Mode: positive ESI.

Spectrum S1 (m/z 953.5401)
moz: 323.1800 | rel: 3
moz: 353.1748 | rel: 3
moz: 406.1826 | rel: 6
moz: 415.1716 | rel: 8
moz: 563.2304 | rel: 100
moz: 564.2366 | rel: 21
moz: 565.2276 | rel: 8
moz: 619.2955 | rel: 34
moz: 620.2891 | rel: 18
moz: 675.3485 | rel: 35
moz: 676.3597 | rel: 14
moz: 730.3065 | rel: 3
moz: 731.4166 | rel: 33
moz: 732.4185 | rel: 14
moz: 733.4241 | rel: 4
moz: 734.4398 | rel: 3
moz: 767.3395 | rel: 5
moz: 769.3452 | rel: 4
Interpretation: Best ion formula, uncertain: C56H74N4NaO8+. This ion alone may not settle the call. RT = 644 s.
Peaks: 406.1826 C19H29NNaO7+; 415.1716 C21H28NaO7+; 620.2891 C39H39N3NaO3+; 767.3395 C44H48N4NaO7+ (loss of C12H26O)

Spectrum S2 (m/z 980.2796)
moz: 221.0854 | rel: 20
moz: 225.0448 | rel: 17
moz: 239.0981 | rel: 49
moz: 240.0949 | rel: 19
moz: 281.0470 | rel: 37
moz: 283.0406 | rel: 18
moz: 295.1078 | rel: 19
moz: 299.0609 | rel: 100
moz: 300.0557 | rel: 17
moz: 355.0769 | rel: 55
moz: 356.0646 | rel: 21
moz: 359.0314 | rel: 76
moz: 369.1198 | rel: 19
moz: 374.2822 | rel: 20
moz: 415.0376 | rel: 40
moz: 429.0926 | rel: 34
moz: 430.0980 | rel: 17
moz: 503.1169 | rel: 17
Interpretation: Likely siloxane background ion. A better scan would help confirm this. RT = 653 s

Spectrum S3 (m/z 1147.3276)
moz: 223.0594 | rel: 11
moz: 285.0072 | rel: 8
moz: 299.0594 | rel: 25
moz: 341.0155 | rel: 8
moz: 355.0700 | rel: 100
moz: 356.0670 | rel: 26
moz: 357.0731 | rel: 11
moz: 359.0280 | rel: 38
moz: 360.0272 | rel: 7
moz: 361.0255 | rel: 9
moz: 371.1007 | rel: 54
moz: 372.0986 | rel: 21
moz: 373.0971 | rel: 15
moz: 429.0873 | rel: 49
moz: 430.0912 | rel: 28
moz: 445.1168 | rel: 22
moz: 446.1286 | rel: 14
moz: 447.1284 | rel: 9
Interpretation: Likely siloxane background ion. RT = 654 s

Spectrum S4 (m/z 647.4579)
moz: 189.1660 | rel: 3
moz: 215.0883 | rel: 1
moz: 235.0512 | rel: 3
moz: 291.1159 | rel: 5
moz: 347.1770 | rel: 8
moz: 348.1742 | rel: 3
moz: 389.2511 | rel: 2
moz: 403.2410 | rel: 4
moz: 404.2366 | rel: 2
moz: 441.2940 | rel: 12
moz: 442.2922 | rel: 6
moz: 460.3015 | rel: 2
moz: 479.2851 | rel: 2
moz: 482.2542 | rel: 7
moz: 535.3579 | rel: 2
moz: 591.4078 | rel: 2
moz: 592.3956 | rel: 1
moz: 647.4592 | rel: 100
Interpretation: Best ion formula, uncertain: C42H64O3P+. A better scan would help confirm this. RT = 656 s

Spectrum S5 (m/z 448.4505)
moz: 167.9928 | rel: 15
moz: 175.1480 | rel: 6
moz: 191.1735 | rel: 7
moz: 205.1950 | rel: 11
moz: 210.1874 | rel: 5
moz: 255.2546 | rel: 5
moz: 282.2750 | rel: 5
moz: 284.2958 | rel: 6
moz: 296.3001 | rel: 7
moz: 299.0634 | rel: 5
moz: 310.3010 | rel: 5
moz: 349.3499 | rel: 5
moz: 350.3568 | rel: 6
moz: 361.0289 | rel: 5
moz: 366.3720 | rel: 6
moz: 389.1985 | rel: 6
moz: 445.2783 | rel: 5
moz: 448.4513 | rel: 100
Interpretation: Best ion formula, uncertain: C30H58NO+. A better scan would help confirm this. RT = 658 s

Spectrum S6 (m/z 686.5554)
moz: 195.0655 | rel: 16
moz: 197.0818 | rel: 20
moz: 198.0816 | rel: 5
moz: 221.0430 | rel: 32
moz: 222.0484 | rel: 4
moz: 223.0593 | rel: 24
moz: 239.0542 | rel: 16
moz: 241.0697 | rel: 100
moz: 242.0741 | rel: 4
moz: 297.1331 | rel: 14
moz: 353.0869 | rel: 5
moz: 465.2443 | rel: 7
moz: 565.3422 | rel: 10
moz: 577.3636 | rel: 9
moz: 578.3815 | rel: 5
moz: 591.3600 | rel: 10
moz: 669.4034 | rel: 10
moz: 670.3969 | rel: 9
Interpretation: Best ion formula, uncertain: C39H76NO8+. A better scan would help confirm this. RT = 658 s.
Peaks: 195.0655 C10H11O4+; 223.0593 C11H11O5+; 239.0542 C11H11O6+; 241.0697 C11H13O6+; 297.1331 C15H21O6+

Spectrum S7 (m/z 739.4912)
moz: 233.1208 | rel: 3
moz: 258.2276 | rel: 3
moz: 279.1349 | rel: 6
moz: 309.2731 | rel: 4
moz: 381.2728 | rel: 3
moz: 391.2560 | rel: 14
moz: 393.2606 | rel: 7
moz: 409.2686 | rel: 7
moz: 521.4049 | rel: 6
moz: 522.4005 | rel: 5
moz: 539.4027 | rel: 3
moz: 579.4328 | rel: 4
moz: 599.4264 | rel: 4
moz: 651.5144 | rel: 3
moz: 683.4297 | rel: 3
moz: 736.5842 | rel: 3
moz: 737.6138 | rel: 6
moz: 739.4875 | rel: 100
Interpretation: Best ion formula, uncertain: C41H72O9P+. This ion alone may not settle the call. RT = 659 s

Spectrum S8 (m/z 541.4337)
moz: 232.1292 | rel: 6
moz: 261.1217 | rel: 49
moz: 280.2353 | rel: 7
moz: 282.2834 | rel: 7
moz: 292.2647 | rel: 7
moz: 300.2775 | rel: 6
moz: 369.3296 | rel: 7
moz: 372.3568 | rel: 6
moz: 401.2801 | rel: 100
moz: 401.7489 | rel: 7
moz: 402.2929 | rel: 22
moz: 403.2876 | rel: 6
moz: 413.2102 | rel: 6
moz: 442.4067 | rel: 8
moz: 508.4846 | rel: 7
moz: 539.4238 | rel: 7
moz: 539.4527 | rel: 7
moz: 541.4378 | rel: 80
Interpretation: Best ion formula, uncertain: C30H63NaO4P+. A better scan would help confirm this. RT = 664 s.
Peaks: 261.1217 C10H23NaO4P+; 401.2801 C20H43NaO4P+ (loss of C10H20); 541.4378 precursor

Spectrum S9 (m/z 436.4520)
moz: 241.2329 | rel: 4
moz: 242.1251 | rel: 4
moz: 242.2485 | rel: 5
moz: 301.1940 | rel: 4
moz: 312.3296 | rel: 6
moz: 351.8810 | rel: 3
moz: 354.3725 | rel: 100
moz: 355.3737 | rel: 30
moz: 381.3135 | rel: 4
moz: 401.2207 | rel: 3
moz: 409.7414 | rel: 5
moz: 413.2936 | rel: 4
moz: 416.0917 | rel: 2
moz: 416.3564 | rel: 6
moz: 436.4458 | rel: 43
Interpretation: Ion formula C29H58NO+; adduct and structure open. A better scan would help confirm this. RT = 670 s.
Peaks: 242.2485 C15H32NO+ (loss of C14H26); 354.3725 C23H48NO+ (loss of C6H10); 436.4458 precursor

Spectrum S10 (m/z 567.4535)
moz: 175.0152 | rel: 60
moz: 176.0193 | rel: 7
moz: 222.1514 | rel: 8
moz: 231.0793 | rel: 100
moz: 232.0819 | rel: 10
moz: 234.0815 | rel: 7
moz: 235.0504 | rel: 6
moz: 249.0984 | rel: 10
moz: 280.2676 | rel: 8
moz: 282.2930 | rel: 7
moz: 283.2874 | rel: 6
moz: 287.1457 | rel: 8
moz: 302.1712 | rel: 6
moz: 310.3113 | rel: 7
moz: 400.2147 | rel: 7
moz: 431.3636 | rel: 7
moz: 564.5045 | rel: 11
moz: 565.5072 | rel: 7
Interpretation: Best ion formula, uncertain: C36H64KO2+. This ion alone may not settle the call. RT = 674 s

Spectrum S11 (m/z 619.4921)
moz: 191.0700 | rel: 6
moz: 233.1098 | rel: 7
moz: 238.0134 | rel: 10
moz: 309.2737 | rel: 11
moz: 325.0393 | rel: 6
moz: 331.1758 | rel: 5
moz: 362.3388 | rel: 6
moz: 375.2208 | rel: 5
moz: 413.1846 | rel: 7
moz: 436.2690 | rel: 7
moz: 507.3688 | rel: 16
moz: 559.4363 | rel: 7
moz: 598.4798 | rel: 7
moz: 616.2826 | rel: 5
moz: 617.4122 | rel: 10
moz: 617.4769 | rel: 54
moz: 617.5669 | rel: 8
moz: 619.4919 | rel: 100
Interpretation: Best ion formula, uncertain: C38H67O6+. RT = 677 s

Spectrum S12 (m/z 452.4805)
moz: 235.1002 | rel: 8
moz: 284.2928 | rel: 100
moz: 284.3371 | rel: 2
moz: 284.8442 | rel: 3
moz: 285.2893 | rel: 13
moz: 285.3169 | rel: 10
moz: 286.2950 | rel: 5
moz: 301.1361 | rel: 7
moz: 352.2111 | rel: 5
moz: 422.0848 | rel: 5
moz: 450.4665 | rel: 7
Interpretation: Best ion formula, uncertain: C30H62NO+. A better scan would help confirm this. RT = 677 s

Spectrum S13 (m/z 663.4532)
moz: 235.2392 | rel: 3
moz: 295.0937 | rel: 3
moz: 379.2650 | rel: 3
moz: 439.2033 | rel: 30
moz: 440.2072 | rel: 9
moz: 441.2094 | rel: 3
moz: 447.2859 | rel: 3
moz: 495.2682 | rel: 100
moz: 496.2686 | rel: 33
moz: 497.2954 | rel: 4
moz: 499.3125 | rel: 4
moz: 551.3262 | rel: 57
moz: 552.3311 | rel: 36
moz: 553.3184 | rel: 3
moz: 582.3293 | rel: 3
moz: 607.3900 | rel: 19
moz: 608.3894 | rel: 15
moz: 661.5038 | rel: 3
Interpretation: Ion formula C42H64O4P+; adduct and structure open. A better scan would help confirm this. RT = 678 s

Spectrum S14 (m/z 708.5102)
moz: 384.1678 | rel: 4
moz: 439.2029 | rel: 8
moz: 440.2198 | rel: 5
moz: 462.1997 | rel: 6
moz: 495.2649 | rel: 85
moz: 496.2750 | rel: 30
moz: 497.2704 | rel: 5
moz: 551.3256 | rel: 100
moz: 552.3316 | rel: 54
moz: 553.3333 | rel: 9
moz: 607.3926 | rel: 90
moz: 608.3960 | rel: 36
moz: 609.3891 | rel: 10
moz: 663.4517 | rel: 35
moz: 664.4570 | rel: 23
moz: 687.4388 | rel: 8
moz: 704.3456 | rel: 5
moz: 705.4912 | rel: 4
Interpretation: Losses from the precursor: C2H7N to 663.4517. Ranked ion formulas (unconfirmed): C44H71NO4P+ (62% of fragment height). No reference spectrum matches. RT = 682 s

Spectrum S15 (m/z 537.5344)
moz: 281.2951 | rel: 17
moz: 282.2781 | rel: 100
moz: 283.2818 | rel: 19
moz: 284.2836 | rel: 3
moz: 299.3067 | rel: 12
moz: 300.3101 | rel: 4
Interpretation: Tentatively N-[2-(hexadecanoylamino)ethyl]hexadecanamide, CCCCCCCCCCCCCCCC(=O)NCCNC(=O)CCCCCCCCCCCCCCC or a related isomer (C34H68N2O2, [M+H]+). RT = 683 s.
Candidates for C34H68N2O2 [M+H]+, with the chance of each: N-[2-(hexadecanoylamino)ethyl]hexadecanamide, CCCCCCCCCCCCCCCC(=O)NCCNC(=O)CCCCCCCCCCCCCCC: 68%; something else: 32%
Peaks: 281.2951 C18H37N2+; 282.2781 C18H36NO+; 299.3067 C18H39N2O+

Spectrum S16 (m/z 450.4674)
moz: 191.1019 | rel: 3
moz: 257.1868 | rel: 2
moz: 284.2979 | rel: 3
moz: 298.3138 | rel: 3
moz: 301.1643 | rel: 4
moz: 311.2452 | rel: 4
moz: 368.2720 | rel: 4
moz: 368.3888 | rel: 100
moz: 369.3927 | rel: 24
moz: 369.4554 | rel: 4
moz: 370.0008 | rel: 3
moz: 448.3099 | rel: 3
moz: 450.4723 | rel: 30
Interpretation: Best ion formula, uncertain: C30H60NO+. A better scan would help confirm this. RT = 693 s.
Peaks: 368.3888 C24H50NO+ (loss of C6H10)

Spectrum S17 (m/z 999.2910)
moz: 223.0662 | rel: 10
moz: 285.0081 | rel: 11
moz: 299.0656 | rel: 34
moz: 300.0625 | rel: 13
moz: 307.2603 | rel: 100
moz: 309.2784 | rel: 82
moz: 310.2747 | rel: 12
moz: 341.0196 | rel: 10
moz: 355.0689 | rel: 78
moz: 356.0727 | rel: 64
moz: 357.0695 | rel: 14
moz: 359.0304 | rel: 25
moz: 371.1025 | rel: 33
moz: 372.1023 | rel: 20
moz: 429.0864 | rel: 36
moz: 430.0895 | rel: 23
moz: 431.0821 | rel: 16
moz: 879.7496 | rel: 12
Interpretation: Likely siloxane background ion. A better scan would help confirm this. RT = 693 s

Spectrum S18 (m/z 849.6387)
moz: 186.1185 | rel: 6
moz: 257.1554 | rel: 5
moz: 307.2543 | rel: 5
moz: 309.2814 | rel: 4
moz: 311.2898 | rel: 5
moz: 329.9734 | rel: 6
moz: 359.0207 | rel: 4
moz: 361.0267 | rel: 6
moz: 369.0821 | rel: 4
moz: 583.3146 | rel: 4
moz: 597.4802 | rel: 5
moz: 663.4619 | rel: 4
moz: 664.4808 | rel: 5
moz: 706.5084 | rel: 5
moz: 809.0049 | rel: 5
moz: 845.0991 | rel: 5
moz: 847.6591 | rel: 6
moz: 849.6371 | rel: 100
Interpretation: Best ion formula, uncertain: C48H90NaO10+. This ion alone may not settle the call. RT = 701 s

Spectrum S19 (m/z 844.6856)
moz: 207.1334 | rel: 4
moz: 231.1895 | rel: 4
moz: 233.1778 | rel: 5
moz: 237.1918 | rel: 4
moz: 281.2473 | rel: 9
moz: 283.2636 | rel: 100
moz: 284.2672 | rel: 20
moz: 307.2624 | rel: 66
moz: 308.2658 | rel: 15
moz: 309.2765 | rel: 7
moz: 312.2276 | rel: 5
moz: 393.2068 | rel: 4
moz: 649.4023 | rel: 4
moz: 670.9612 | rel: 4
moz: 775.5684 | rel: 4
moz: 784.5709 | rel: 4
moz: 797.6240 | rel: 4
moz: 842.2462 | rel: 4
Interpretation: Best ion formula, uncertain: C48H94NO10+. A better scan would help confirm this. RT = 702 s.
Peaks: 281.2473 C18H33O2+; 283.2636 C18H35O2+; 307.2624 C20H35O2+

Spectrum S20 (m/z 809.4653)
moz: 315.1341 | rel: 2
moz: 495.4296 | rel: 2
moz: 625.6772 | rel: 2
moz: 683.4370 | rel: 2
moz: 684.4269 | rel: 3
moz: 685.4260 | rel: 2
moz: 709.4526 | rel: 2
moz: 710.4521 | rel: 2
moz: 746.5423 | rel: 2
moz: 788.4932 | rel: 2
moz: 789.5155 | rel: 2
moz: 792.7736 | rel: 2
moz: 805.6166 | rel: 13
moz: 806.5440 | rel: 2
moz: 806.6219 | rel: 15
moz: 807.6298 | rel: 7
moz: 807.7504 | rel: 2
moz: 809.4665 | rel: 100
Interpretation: Best ion formula, uncertain: C41H70NaO14+. A better scan would help confirm this. RT = 706 s

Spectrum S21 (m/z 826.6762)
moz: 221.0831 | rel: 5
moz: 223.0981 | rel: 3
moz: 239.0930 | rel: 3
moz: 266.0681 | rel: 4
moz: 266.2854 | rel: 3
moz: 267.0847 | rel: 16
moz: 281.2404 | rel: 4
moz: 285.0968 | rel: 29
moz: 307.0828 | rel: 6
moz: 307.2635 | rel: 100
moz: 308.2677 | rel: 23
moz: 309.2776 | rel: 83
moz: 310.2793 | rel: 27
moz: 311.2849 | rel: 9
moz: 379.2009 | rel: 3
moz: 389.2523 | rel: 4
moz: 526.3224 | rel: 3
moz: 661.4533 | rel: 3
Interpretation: Best ion formula, uncertain: C48H92NO9+. This ion alone may not settle the call. RT = 709 s.
Peaks: 285.0968 C13H17O7+; 307.2635 C20H35O2+; 309.2776 C20H37O2+

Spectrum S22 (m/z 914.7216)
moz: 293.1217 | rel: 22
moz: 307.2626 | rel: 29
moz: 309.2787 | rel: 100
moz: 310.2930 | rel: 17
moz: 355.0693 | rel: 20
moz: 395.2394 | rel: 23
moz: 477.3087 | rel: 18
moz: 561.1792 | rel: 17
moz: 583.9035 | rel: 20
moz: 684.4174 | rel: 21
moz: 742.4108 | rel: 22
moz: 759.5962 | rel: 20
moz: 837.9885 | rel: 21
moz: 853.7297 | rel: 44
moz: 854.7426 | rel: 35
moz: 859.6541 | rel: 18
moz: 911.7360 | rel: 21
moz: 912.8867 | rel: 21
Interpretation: Best ion formula, uncertain: C59H96NO6+. RT = 713 s

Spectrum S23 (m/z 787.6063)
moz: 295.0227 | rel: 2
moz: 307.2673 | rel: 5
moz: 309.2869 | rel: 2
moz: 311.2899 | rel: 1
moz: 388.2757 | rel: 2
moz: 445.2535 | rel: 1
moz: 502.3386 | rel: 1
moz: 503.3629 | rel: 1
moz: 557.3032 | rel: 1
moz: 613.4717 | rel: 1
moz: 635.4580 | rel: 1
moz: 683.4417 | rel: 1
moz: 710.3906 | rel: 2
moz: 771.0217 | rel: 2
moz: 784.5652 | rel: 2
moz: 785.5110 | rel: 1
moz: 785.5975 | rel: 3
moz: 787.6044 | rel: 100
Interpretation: Best ion formula, uncertain: C44H85NO8P+. What was isolated is the M+1 isotope of that ion. RT = 714 s

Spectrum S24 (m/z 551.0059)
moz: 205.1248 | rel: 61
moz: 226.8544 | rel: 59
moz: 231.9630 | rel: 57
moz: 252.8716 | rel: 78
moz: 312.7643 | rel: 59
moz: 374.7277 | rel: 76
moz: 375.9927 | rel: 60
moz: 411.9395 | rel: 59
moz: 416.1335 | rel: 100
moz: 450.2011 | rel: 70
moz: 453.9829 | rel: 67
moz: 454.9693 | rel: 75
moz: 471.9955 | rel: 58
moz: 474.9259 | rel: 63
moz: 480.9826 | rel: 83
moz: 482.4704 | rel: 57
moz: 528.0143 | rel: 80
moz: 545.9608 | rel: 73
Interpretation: Likely inorganic or metal-containing ion. RT = 731 s

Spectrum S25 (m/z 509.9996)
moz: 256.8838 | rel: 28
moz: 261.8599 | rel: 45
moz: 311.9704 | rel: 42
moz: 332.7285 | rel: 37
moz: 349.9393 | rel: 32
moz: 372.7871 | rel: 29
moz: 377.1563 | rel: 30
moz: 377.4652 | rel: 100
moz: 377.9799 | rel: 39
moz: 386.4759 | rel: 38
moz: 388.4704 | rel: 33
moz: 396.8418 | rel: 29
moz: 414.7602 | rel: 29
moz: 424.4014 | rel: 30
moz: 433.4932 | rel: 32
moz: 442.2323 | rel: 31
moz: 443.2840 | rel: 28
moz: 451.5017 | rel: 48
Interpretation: Likely inorganic or metal-containing ion. RT = 739 s

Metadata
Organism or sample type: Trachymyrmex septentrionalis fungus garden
MS platform: maXis
Study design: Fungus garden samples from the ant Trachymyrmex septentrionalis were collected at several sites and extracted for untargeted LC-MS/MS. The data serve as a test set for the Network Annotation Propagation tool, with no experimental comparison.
Sample metadata: material: fungus garden; method: C18 reversed phase, ESI, maXis Q-TOF; extract: dichloromethane/methanol
Project: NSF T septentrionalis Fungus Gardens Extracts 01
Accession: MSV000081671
